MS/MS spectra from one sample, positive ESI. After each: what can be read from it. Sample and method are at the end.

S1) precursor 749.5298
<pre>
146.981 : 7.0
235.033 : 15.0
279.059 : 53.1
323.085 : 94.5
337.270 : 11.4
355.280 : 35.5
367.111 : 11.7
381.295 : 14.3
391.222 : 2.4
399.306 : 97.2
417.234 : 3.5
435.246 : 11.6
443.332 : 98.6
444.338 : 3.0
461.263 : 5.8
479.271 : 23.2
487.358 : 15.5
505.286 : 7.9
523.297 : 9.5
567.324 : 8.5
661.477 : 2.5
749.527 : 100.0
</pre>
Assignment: Tentative formulas, best first: C38H79NaO10P+ 0.22. tR 778 s.

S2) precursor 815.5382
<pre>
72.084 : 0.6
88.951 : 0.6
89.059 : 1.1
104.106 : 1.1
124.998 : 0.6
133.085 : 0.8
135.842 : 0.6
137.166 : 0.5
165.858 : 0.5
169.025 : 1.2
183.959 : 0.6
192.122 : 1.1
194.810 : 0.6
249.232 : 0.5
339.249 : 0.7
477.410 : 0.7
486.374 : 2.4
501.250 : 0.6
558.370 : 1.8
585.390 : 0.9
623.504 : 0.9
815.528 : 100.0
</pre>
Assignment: Small ions: 133.085 C6H13O3+, 104.106 C5H14NO+, 89.059 C4H9O2+. Possible markers: 133.085 (polyethylene glycol unit), 104.106 (choline), 89.059 (polyethylene glycol unit). tR 788 s.

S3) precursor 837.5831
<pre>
279.059 : 49.0 C8H17NaO7P+
323.085 : 100.0 C10H21NaO8P+
324.090 : 5.3
337.270 : 12.0 C19H38NaO3+
355.280 : 4.8 C19H40NaO4+
367.111 : 59.2 C12H25NaO9P+
381.297 : 10.9 C21H42NaO4+
399.306 : 42.8 C21H44NaO5+
400.310 : 5.2
411.138 : 20.1 C14H29NaO10P+
425.323 : 8.9
443.333 : 77.9 C23H48NaO6+
444.337 : 7.6
461.262 : 4.3 C21H43NaO7P+
479.272 : 11.2 C21H45NaO8P+
487.359 : 54.5
488.362 : 6.1
505.288 : 9.5 C23H47NaO8P+
523.294 : 6.1
531.384 : 31.8 C27H56NaO8+
549.316 : 5.7
837.577 : 80.5 C42H87NaO12P+ precursor
</pre>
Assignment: Ion formula probably C42H87NaO12P+. tR 791 s.
Ranked candidates for C42H87O12P [M+Na]+: CCCCCCCCCCCCCOCCOCCOCCOCCOP(=O)(O)OCCOCCOCCOCCOCCCCCCCCCCCCC (in silico) (0.10); CCCCCCCCCCCCCOCCOCCOCCOCCOCCOP(=O)(O)OCCOCCOCCOCCCCCCCCCCCCC (in silico) (0.03); none of these (0.87)

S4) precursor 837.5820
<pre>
279.059 : 47.9 C8H17NaO7P+
323.085 : 100.0 C10H21NaO8P+
324.088 : 6.9
337.270 : 10.9 C19H38NaO3+
367.111 : 60.8 C12H25NaO9P+
368.114 : 5.5
381.296 : 10.5 C21H42NaO4+
399.306 : 41.1 C21H44NaO5+
400.309 : 6.2
411.138 : 18.1 C14H29NaO10P+
425.324 : 5.5 C25H45O5+
443.333 : 77.7 C23H48NaO6+
444.335 : 12.2
461.263 : 5.2
479.272 : 10.9 C21H45NaO8P+
487.359 : 50.2 C25H52NaO7+
488.362 : 8.8
505.290 : 7.0
523.297 : 5.8 C23H49NaO9P+
531.384 : 27.4 C27H56NaO8+
549.311 : 5.2
837.577 : 77.3 C42H87NaO12P+ precursor
</pre>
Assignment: Ion formula probably C42H87NaO12P+. tR 793 s.
Ranked candidates for C42H87O12P [M+Na]+: CCCCCCCCCCCCCOCCOCCOCCOCCOP(=O)(O)OCCOCCOCCOCCOCCCCCCCCCCCCC (in silico) (0.10); CCCCCCCCCCCCCOCCOCCOCCOCCOCCOP(=O)(O)OCCOCCOCCOCCCCCCCCCCCCC (in silico) (0.03); none of these (0.87)

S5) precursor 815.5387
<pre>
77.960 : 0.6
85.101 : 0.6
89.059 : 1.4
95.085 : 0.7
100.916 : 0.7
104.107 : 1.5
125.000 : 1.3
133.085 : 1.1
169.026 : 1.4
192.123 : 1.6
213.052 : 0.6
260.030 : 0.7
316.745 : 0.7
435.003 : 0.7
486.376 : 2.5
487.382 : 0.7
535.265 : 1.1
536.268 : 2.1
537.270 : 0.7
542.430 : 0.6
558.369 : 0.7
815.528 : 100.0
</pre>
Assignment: Small ions: 133.085 C6H13O3+, 104.107 C5H14NO+, 95.085 C7H11+, 89.059 C4H9O2+, 85.101 C6H13+. Possible markers: 133.085 (polyethylene glycol unit), 104.107 (choline), 89.059 (polyethylene glycol unit). tR 801 s.

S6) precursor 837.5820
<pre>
279.059 : 43.6 C8H17NaO7P+
323.085 : 100.0 C10H21NaO8P+
324.089 : 4.0
337.270 : 10.8 C19H38NaO3+
355.281 : 4.1 C19H40NaO4+
367.111 : 56.3 C12H25NaO9P+
381.296 : 12.2 C21H42NaO4+
399.306 : 40.1 C21H44NaO5+
411.137 : 18.1
425.323 : 7.8
435.248 : 3.7
443.333 : 77.4 C23H48NaO6+
444.336 : 6.6
461.260 : 5.1
479.272 : 9.5 C21H45NaO8P+
487.358 : 48.1 C25H52NaO7+
488.362 : 6.4
505.288 : 8.2 C23H47NaO8P+
523.299 : 7.0 C23H49NaO9P+
531.384 : 24.0 C27H56NaO8+
549.316 : 6.5
837.580 : 70.4 C42H87NaO12P+ precursor
</pre>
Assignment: Ion formula probably C42H87NaO12P+. tR 804 s.
Ranked candidates for C42H87O12P [M+Na]+: CCCCCCCCCCCCCOCCOCCOCCOCCOP(=O)(O)OCCOCCOCCOCCOCCCCCCCCCCCCC (in silico) (0.10); CCCCCCCCCCCCCOCCOCCOCCOCCOCCOP(=O)(O)OCCOCCOCCOCCCCCCCCCCCCC (in silico) (0.03); none of these (0.87)

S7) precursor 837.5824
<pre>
279.059 : 45.5 C8H17NaO7P+
323.085 : 100.0 C10H21NaO8P+
324.088 : 4.3
337.270 : 12.7 C19H38NaO3+
355.279 : 5.7 C19H40NaO4+
367.111 : 54.2 C12H25NaO9P+
381.295 : 8.6 C21H42NaO4+
399.306 : 37.6 C21H44NaO5+
411.138 : 19.7
425.325 : 6.6 C25H45O5+
443.332 : 75.0 C23H48NaO6+
444.336 : 6.7
461.260 : 5.3 C21H43NaO7P+
479.273 : 10.1 C21H45NaO8P+
487.358 : 51.0 C25H52NaO7+
488.362 : 6.6
505.288 : 9.3 C23H47NaO8P+
523.296 : 5.6
531.384 : 31.2 C27H56NaO8+
549.314 : 6.2 C25H51NaO9P+
589.426 : 4.5
837.579 : 80.0 C42H87NaO12P+ precursor
</pre>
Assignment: Ion formula probably C42H87NaO12P+. tR 805 s.
Ranked candidates for C42H87O12P [M+Na]+: CCCCCCCCCCCCCOCCOCCOCCOCCOP(=O)(O)OCCOCCOCCOCCOCCCCCCCCCCCCC (in silico) (0.10); CCCCCCCCCCCCCOCCOCCOCCOCCOCCOP(=O)(O)OCCOCCOCCOCCCCCCCCCCCCC (in silico) (0.03); none of these (0.87)

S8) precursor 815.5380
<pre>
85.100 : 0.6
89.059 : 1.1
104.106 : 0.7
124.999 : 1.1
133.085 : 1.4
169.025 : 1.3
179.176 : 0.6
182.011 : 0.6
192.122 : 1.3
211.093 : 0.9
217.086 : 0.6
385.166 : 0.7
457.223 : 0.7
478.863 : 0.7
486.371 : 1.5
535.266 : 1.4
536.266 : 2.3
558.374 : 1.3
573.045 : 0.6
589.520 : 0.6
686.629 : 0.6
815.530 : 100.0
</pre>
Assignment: Small ions: 133.085 C6H13O3+, 104.106 C5H14NO+, 89.059 C4H9O2+, 85.100 C6H13+. Possible markers: 133.085 (polyethylene glycol unit), 104.106 (choline), 89.059 (polyethylene glycol unit). tR 811 s.

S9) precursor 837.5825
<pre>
279.059 : 47.9 C8H17NaO7P+
323.086 : 100.0 C10H21NaO8P+
324.089 : 7.1
337.270 : 9.2 C19H38NaO3+
355.277 : 5.3
367.112 : 57.8 C12H25NaO9P+
368.113 : 5.3
381.296 : 9.6 C21H42NaO4+
399.307 : 36.8 C21H44NaO5+
400.309 : 5.1
411.137 : 19.4 C14H29NaO10P+
425.321 : 5.9 C23H46NaO5+
443.333 : 77.1 C23H48NaO6+
444.336 : 10.8
479.273 : 9.7 C21H45NaO8P+
487.359 : 52.1 C25H52NaO7+
488.362 : 9.0
505.287 : 7.2 C23H47NaO8P+
523.300 : 7.4 C23H49NaO9P+
531.385 : 25.9
549.313 : 6.0 C25H51NaO9P+
837.579 : 84.4 C42H87NaO12P+ precursor
</pre>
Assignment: Ion formula probably C42H87NaO12P+. tR 818 s.
Ranked candidates for C42H87O12P [M+Na]+: CCCCCCCCCCCCCOCCOCCOCCOCCOP(=O)(O)OCCOCCOCCOCCOCCCCCCCCCCCCC (in silico) (0.10); CCCCCCCCCCCCCOCCOCCOCCOCCOCCOP(=O)(O)OCCOCCOCCOCCCCCCCCCCCCC (in silico) (0.03); none of these (0.87)

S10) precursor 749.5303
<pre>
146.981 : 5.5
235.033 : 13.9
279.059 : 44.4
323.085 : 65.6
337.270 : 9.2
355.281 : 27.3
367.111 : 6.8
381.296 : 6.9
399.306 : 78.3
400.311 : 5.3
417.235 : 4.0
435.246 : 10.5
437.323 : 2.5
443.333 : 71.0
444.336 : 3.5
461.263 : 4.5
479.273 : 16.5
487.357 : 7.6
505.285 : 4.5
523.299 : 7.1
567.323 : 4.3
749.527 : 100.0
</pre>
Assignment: Tentative formulas, best first: C38H79NaO10P+ 0.14. tR 821 s.

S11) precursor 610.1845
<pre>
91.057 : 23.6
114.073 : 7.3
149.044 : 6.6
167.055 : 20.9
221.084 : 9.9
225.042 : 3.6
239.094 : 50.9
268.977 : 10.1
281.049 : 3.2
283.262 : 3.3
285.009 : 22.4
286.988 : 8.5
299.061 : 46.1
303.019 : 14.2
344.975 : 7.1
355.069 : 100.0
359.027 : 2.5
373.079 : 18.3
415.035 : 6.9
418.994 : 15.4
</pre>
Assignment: Reads as siloxane background ion. tR 822 s.

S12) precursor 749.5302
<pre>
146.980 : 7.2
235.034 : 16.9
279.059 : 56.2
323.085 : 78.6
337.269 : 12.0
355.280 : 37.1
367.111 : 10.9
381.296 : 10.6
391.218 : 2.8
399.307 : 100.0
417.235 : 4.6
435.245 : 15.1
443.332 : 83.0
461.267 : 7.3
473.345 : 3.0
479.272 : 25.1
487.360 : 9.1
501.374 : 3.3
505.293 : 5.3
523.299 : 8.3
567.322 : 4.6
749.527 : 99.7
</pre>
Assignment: Tentative formulas, best first: C38H79NaO10P+ 0.14. tR 828 s.

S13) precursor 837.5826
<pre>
279.059 : 49.5 C8H17NaO7P+
323.085 : 100.0 C10H21NaO8P+
337.270 : 11.0 C19H38NaO3+
355.279 : 5.8 C19H40NaO4+
367.111 : 57.5 C12H25NaO9P+
381.296 : 12.4 C21H42NaO4+
399.307 : 48.3 C21H44NaO5+
411.138 : 16.6 C14H29NaO10P+
425.324 : 7.5 C25H45O5+
435.244 : 3.9
443.332 : 77.2 C23H48NaO6+
444.335 : 5.6
461.261 : 4.4 C21H43NaO7P+
479.271 : 10.2 C21H45NaO8P+
487.358 : 54.7 C25H52NaO7+
505.288 : 10.0 C23H47NaO8P+
523.301 : 6.6
531.384 : 24.9 C27H56NaO8+
549.313 : 6.1 C25H51NaO9P+
561.392 : 4.2
611.452 : 4.7
837.578 : 83.2 C42H87NaO12P+ precursor
</pre>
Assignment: Ion formula probably C42H87NaO12P+. tR 829 s.
Ranked candidates for C42H87O12P [M+Na]+: CCCCCCCCCCCCCOCCOCCOCCOCCOP(=O)(O)OCCOCCOCCOCCOCCCCCCCCCCCCC (in silico) (0.10); CCCCCCCCCCCCCOCCOCCOCCOCCOCCOP(=O)(O)OCCOCCOCCOCCCCCCCCCCCCC (in silico) (0.03); none of these (0.87)

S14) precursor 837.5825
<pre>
279.059 : 50.1 C8H17NaO7P+
323.085 : 100.0 C10H21NaO8P+
337.269 : 10.1 C19H38NaO3+
367.111 : 52.9
381.295 : 14.0 C21H42NaO4+
399.306 : 43.0 C21H44NaO5+
400.309 : 4.5
411.137 : 19.9
425.322 : 5.1 C23H46NaO5+
443.332 : 86.8 C23H48NaO6+
444.335 : 5.7
469.349 : 6.2 C25H50NaO6+
479.273 : 9.5 C21H45NaO8P+
487.358 : 52.3 C25H52NaO7+
488.363 : 4.8
505.288 : 7.3 C23H47NaO8P+
523.296 : 6.1
531.383 : 27.4 C27H56NaO8+
549.313 : 5.2 C25H51NaO9P+
561.393 : 5.0 C28H58NaO9+
611.454 : 5.0
837.578 : 81.4 C42H87NaO12P+ precursor
</pre>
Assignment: Ion formula probably C42H87NaO12P+. tR 831 s.
Ranked candidates for C42H87O12P [M+Na]+: CCCCCCCCCCCCCOCCOCCOCCOCCOP(=O)(O)OCCOCCOCCOCCOCCCCCCCCCCCCC (in silico) (0.10); CCCCCCCCCCCCCOCCOCCOCCOCCOCCOP(=O)(O)OCCOCCOCCOCCCCCCCCCCCCC (in silico) (0.03); none of these (0.87)

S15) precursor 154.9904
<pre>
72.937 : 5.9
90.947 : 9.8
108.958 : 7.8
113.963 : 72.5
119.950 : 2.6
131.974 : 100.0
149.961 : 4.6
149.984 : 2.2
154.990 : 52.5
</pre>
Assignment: Reads as inorganic or metal-containing ion. tR 838 s.

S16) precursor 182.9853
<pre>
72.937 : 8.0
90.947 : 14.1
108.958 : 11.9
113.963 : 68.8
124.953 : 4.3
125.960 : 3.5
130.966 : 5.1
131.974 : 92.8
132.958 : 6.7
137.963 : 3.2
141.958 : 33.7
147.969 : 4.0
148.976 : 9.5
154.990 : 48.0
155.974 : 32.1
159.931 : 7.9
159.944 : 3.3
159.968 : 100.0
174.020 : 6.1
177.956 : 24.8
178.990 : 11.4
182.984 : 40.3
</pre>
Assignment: Reads as inorganic or metal-containing ion. tR 838 s.

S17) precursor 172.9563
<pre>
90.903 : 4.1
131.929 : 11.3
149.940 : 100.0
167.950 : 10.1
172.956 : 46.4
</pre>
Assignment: Reads as inorganic or metal-containing ion. tR 840 s.

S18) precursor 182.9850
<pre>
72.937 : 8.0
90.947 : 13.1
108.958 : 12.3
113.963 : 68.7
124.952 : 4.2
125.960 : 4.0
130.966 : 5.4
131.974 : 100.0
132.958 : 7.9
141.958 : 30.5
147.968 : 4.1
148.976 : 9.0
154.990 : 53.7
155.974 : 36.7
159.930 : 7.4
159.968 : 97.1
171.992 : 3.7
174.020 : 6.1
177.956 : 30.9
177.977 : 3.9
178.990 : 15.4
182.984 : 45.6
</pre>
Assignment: Reads as inorganic or metal-containing ion. tR 841 s.

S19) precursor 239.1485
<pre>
89.059 : 100.0 C4H9O2+ loss of C6H14O4
107.070 : 8.1 C4H11O3+ loss of C6H12O3
111.044 : 2.2
130.085 : 9.6
133.085 : 67.3 C6H13O3+ loss of C4H10O3
137.096 : 2.4
151.096 : 9.2 C6H15O4+ loss of C4H8O2
175.110 : 3.3
177.112 : 5.6 C8H17O4+ loss of C2H6O2
179.106 : 3.8
193.086 : 3.3
193.122 : 2.8
193.888 : 2.0
195.122 : 5.6 C8H19O5+ loss of C2H4O
200.851 : 2.1
218.863 : 2.4
221.117 : 6.5
224.953 : 2.1
233.894 : 2.3
239.145 : 27.6 C10H23O6+ precursor
</pre>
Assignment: Likely pentaethylene glycol, OCCOCCOCCOCCOCCO or a close isomer (C10H22O6, [M+H]+). tR 842 s.
Ranked candidates for C10H22O6 [M+H]+: pentaethylene glycol, OCCOCCOCCOCCOCCO (0.44); none of these (0.56)

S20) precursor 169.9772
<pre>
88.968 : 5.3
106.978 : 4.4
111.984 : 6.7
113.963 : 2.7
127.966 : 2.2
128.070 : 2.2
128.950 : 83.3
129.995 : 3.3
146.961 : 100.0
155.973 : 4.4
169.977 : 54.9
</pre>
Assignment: Reads as inorganic or metal-containing ion. tR 843 s.

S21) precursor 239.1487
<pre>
64.892 : 2.3
89.059 : 100.0 C4H9O2+ loss of C6H14O4
107.070 : 8.5 C4H11O3+ loss of C6H12O3
130.086 : 10.6
133.085 : 70.5 C6H13O3+ loss of C4H10O3
151.096 : 6.7 C6H15O4+ loss of C4H8O2
177.111 : 6.9 C8H17O4+ loss of C2H6O2
179.069 : 2.8
179.105 : 4.4
195.122 : 6.4 C8H19O5+ loss of C2H4O
203.107 : 3.2
211.109 : 3.6
218.927 : 4.9
221.116 : 7.6
221.151 : 2.9
221.892 : 3.6
233.893 : 8.1
239.145 : 23.3 C10H23O6+ precursor
</pre>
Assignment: Likely pentaethylene glycol, OCCOCCOCCOCCOCCO or a close isomer (C10H22O6, [M+H]+). Class: Organooxygen compounds. tR 844 s.
Ranked candidates for C10H22O6 [M+H]+: pentaethylene glycol, OCCOCCOCCOCCOCCO (0.43); none of these (0.57)

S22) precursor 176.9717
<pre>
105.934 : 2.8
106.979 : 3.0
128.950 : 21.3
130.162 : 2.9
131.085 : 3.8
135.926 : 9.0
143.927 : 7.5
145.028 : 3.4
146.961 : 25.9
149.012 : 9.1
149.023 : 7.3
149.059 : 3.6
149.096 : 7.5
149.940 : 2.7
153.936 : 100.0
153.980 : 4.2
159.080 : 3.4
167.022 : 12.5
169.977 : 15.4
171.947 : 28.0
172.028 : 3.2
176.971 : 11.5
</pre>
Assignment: Reads as inorganic or metal-containing ion. tR 846 s.

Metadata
Source given for the study: environmental samples
MS platform: LTQ Orbitrap Elite
Sample: method: LC-MS/MS positive mode, LTQ Orbitrap Elite; latitude and longitude as deposited: 32.87 N, 117.26 W; material: seawater or river water; extract: PPL solid-phase extraction; setting: pier ocean water
Data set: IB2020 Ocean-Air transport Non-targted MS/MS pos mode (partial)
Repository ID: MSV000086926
